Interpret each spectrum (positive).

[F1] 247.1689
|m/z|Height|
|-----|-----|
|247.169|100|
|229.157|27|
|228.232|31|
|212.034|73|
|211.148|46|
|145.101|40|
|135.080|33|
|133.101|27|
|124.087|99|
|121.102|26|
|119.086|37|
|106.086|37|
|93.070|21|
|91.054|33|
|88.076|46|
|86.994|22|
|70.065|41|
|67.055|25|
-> Possibly a dimer of the ion at 124.087. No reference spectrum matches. Formula: undetermined. Mass differences fit 2 H2O to 211.148. Low-mass fragments fit 145.101 C11H13+, 135.080 C9H11O+, 133.101 C10H13+, 119.086 C9H11+, 93.070 C7H9+, 91.054 C7H7+, 70.065 C4H8N+. It comes off at 255 s.

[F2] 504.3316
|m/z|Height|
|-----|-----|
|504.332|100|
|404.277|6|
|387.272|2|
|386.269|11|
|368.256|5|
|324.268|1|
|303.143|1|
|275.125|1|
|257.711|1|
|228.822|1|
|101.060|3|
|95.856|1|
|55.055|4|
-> Likely formula C29H45NO6 ([M+H]+, ion C29H46NO6+). Estimated probability 0.75. It comes off at 272 s.
Peaks:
- 55.055 C4H7+
- 101.060 C5H9O2+
- 324.268 C23H34N+
- 368.256 C21H36O5+•
- 386.269 C24H36NO3+
- 504.332 C29H46NO6+ (precursor)

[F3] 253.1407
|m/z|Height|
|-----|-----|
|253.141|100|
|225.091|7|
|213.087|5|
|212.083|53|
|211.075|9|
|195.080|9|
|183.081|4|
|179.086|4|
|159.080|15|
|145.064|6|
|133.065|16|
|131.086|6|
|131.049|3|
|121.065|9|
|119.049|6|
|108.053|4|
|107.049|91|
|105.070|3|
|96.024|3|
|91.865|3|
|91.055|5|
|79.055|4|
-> Likely Dodecanedioic acid, O=C(O)CCCCCCCCCCC(=O)O or a close isomer (C12H22O4, [M+Na]+). Likely class: Fatty Acyls. Another ion of the same compound would help confirm this. Estimated probability 0.74. It comes off at 263 s.
Peaks:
- 79.055 C6H7+
- 91.055 C7H7+
- 107.049 C7H7O+
- 119.049 C8H7O+
- 121.065 C8H9O+
- 131.086 C10H11+
- 133.065 C9H9O+
- 253.141 C12H22NaO4+ (precursor)

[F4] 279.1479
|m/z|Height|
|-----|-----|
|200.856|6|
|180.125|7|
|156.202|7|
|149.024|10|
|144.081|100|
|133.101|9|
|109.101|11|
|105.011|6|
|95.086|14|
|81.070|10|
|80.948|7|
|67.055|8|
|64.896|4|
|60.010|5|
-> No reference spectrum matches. Formula: undetermined. Low-mass fragments fit 144.081 C10H10N+, 133.101 C10H13+, 109.101 C8H13+, 95.086 C7H11+, 81.070 C6H9+, 67.055 C5H7+. It comes off at 282 s.

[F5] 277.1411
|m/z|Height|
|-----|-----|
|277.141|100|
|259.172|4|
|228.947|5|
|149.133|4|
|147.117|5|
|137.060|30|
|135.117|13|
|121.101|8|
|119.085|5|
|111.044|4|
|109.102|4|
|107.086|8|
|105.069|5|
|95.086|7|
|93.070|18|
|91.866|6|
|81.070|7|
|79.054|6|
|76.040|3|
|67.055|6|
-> Likely formula C14H22O4 ([M+Na]+, ion C14H22NaO4+). Another ion of the same compound would help confirm this. Estimated probability 0.84. It comes off at 283 s.
Peaks:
- 67.055 C5H7+
- 79.054 C6H7+
- 81.070 C6H9+
- 93.070 C7H9+
- 95.086 C7H11+
- 105.069 C8H9+
- 107.086 C8H11+
- 109.102 C8H13+
- 111.044 C6H7O2+
- 119.085 C9H11+
- 121.101 C9H13+
- 135.117 C10H15+
- 137.060 C8H9O2+
- 147.117 C11H15+
- 149.133 C11H17+
- 277.141 C14H22NaO4+ (precursor)

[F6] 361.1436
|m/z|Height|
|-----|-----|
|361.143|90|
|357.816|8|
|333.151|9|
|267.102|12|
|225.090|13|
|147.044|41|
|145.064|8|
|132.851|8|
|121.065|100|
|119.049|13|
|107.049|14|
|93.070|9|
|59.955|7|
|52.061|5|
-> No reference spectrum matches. Formula candidates: C23H21O4+, score 0.46. Low-mass fragments fit 121.065 C8H9O+, 107.049 C7H7O+, 93.070 C7H9+. It comes off at 264 s.

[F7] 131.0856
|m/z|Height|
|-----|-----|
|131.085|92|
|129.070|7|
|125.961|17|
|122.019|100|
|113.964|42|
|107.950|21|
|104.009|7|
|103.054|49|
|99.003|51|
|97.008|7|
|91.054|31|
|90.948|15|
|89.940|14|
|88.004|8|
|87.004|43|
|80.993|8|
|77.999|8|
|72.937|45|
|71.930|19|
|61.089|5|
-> Best ion formula, uncertain: C10H11+. Some main peaks are unassigned, so the spectrum may be mixed. It comes off at 273 s.

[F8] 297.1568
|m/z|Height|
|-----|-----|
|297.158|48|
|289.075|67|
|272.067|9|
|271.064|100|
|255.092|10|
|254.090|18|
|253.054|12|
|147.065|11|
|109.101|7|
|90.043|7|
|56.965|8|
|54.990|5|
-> Likely magnesium adduct ion: MgC9H27N3O4S+. Estimated probability 0.55. It comes off at 263 s.

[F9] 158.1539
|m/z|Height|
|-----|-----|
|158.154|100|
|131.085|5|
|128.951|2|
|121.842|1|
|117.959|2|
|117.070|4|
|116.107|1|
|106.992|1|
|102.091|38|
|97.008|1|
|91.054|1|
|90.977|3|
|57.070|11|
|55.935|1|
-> Likely formula C9H19NO ([M+H]+, ion C9H20NO+). A better scan would help confirm this. Estimated probability 0.92. It comes off at 274 s.
Peaks:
- 57.070 C4H9+
- 102.091 C5H12NO+
- 158.154 C9H20NO+ (precursor)
Chance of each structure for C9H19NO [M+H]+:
- 3-methyl-N-(2-methylpropyl)butanamide, CC(C)CNC(=O)CC(C)C: 0.04
- N,N-dibutylformamide, CCCCN(C=O)CCCC: 0.04
- N-(2-methylpropyl)pentanamide, CCCCC(=O)NCC(C)C: 0.04
- not listed: 0.88

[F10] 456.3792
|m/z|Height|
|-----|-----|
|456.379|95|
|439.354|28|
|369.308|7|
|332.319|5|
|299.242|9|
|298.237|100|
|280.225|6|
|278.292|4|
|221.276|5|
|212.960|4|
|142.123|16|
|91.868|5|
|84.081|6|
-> Likely formula C25H49N3O4 ([M+H]+, ion C25H50N3O4+). Likely class: Fatty Acyls. Estimated probability 0.83. It comes off at 260 s.
Peaks:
- 84.081 C5H10N+
- 142.123 C8H16NO+
- 298.237 C17H32NO3+
- 439.354 C25H47N2O4+
- 456.379 C25H50N3O4+ (precursor)

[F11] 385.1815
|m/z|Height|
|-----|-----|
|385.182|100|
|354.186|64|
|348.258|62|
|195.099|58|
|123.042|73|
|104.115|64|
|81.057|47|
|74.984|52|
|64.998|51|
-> Best ion formula, uncertain: C17H30NaO8+. A better scan would help confirm this. It comes off at 262 s.

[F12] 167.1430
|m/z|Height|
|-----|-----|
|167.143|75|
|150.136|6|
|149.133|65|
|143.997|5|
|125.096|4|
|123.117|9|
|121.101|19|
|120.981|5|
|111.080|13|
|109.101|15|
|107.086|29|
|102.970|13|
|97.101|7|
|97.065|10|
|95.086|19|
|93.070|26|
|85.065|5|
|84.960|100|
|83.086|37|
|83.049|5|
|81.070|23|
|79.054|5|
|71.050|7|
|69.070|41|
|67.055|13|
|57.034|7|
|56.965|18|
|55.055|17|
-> Composition C11H19O+; not identified further. Estimated probability 1.00. It comes off at 273 s.
Peaks:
- 55.055 C4H7+
- 57.034 C3H5O+
- 67.055 C5H7+
- 69.070 C5H9+
- 71.050 C4H7O+
- 79.054 C6H7+
- 81.070 C6H9+
- 83.049 C5H7O+
- 83.086 C6H11+
- 85.065 C5H9O+
- 93.070 C7H9+
- 95.086 C7H11+
- 97.065 C6H9O+
- 97.101 C7H13+
- 107.086 C8H11+
- 109.101 C8H13+
- 111.080 C7H11O+
- 121.101 C9H13+
- 123.117 C9H15+
- 149.133 C11H17+
- 167.143 C11H19O+ (precursor)

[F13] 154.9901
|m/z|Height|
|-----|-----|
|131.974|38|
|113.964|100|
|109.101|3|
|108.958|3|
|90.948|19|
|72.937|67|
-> Reads as inorganic or metal-containing ion. Estimated probability 0.80. It comes off at 268 s.

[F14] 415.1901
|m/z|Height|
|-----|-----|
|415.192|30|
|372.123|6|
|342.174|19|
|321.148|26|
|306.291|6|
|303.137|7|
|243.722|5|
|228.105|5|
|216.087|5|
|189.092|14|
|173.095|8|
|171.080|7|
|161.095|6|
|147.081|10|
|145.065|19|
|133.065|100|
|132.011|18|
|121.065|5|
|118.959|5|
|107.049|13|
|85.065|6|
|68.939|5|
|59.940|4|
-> Best ion formula, uncertain: C27H27O4+. Another ion of the same compound would help confirm this. Estimated probability 0.87. It comes off at 256 s.
Peaks:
- 85.065 C5H9O+
- 107.049 C7H7O+
- 121.065 C8H9O+
- 133.065 C9H9O+
- 145.065 C10H9O+
- 147.081 C10H11O+
- 161.095 C11H13O+
- 171.080 C12H11O+
- 173.095 C12H13O+
- 189.092 C12H13O2+
- 321.148 C21H21O3+
- 415.192 C27H27O4+ (precursor)

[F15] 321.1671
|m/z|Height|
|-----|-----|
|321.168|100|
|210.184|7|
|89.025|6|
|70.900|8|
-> Best ion formula, uncertain: C16H26NaO5+. A better scan would help confirm this. It comes off at 264 s.

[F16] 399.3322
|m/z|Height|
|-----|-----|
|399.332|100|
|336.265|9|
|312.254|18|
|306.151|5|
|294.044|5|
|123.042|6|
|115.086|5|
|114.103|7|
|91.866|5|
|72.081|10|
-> Likely formula C21H42N4O3 ([M+H]+, ion C21H43N4O3+). A better scan would help confirm this. Estimated probability 0.83. It comes off at 254 s.
Peaks:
- 72.081 C4H10N+
- 114.103 C5H12N3+
- 115.086 C5H11N2O+
- 123.042 C5H5N3O+•
- 312.254 C18H34NO3+
- 336.265 C19H34N3O2+
- 399.332 C21H43N4O3+ (precursor)

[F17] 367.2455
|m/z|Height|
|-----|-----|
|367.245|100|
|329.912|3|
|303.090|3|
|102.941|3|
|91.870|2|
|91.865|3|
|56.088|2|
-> Composition C19H36NaO5+; not identified further. A better scan would help confirm this. It comes off at 272 s.

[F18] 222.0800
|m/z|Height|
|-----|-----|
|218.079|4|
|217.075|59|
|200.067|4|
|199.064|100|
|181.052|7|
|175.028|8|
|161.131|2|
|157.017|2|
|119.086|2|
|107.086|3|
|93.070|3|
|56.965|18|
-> Likely calcium adduct ion: CaC10H16NO2+. Estimated probability 0.53. It comes off at 270 s.

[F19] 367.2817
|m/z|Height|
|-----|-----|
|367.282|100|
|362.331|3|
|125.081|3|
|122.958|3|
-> Best ion formula, uncertain: C20H40NaO4+. A better scan would help confirm this. It comes off at 273 s.

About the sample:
Species named by the depositors: Rhinoceros
MS platform: Q Exactive
Preparation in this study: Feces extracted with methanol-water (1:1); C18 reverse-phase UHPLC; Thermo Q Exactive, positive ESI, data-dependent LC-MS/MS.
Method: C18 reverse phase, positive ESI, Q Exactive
Data set: SD Zoo - Rhino fecal samples 2019
